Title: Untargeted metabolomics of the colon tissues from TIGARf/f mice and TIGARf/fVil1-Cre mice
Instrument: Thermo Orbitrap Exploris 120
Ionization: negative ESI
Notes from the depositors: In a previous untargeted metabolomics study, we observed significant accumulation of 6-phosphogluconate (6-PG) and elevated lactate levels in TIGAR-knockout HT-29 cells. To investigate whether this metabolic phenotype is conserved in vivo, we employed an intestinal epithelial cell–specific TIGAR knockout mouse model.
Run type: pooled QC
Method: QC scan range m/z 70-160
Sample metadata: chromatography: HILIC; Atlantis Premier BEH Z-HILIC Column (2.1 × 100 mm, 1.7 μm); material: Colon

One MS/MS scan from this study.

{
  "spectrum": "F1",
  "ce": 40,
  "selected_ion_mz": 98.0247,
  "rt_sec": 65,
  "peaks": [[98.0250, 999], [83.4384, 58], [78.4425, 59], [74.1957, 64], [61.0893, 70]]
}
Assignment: Ion formula probably C4H4NO2-. Possibly formed in the source.
